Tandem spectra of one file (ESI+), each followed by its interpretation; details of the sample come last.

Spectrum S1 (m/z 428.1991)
184.073:100[C5H15NO4P+] 104.109:53[C5H14NO+] 428.205:51[precursor] 221.079:28[C12H13O4+] 390.188:28[C14H33NO9P+ (C3H2 lost)] 271.138:26 258.080:25 215.152:24 303.112:24 209.171:24 349.191:23 245.161:22 181.044:21 227.088:21 241.066:21 314.121:21 225.160:21[C10H26O3P+] 247.170:21[C16H23O2+] 235.117:20[C10H19O6+] 297.140:20 214.122:19 229.109:19 269.046:18 305.130:18 199.074:18 226.102:18 260.132:18 384.145:18[C14H27NO9P+ (C3H8 lost)] 167.072:17 345.238:16 184.198:15 282.110:15[C10H21NO6P+] 369.162:15 411.174:15[C17H32O9P+ (NH3 lost)] 143.075:15 272.053:15[C7H15NO8P+]
Interpretation: Tentatively the lipid LPC 9:1;O2 (C17H34NO9P, [M+H]+). A better scan would help confirm this. Confidence 0.64. It comes off at 2.6 min.

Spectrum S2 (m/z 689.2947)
689.298:100[precursor] 652.326:12 363.183:11[C20H27O6+] 623.372:11 515.265:11 333.172:10[C19H25O5+] 432.279:10 224.059:10 613.236:10 221.129:9 153.102:9 338.145:9 512.682:9 173.092:8[C10H14NaO+] 261.113:8 373.152:8 666.661:8 251.156:8 253.184:8 399.204:8[C20H31O8+] 291.190:8[C16H28NaO3+] 301.046:8 385.142:8 459.172:8 544.138:8 147.122:7 347.154:7[C12H27O11+] 643.238:7 674.339:7 675.358:7 157.099:7 185.043:7 684.742:7 207.070:7 543.260:7 583.248:7
Interpretation: Ion C30H50NaO16+, likely [M+Na]+ of C30H50O16; structure open. Class: Carboxylic acids and derivatives. Another ion of the same compound would help confirm this. Confidence 0.79. It comes off at 4.2 min.

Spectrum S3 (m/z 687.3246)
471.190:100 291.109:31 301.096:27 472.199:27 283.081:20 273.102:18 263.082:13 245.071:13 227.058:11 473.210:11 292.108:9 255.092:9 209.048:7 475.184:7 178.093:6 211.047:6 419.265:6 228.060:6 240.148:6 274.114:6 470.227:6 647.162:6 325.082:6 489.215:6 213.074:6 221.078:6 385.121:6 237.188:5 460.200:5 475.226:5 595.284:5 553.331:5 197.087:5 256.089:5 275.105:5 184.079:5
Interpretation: Not annotated. It comes off at 4.3 min.

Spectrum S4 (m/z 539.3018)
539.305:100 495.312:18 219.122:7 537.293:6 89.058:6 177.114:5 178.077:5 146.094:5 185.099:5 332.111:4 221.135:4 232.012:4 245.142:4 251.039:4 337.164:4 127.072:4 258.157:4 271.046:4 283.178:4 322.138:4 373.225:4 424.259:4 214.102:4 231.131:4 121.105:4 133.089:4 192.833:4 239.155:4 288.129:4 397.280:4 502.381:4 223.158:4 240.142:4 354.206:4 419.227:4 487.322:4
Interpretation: Neutral losses: CO2 to 495.312. Fragments with one fitting formula: 89.058 C4H9O2+. It comes off at 4.4 min.

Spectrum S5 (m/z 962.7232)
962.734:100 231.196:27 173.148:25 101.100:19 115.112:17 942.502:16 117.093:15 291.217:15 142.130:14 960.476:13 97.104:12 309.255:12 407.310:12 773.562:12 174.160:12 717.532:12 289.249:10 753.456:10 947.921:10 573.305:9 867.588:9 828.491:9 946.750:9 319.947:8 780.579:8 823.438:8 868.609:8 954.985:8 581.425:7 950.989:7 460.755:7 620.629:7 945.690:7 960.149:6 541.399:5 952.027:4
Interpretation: Neutral losses: NH3 to 945.690. Fragments with one fitting formula: 174.160 C8H20N3O+. It comes off at 8.0 min.

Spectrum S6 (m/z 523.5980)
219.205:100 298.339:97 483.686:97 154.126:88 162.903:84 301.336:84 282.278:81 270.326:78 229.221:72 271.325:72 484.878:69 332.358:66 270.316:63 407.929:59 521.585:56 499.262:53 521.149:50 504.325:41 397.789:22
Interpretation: Ion formula probably C36H76N+. The selected precursor is its M+1 isotope peak. It comes off at 8.0 min.

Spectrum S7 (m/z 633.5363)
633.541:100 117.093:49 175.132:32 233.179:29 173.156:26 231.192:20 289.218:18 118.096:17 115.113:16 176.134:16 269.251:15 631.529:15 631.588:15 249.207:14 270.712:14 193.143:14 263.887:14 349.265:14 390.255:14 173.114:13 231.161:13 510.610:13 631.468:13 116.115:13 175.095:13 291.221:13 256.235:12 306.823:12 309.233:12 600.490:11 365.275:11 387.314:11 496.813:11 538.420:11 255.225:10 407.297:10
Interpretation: Fragments with one fitting formula: 115.113 C7H15O+. It comes off at 9.2 min.

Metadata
Species: Homo sapiens
Mass spectrometer: maXis
Study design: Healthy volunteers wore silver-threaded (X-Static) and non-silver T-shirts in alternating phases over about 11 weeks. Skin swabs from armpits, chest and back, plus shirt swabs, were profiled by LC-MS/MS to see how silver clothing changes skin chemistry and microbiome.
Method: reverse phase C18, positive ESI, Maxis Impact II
Time: Week 3
Material: skin swab, upper back
Clinical group: healthy
Data set: Lululemon clothes study
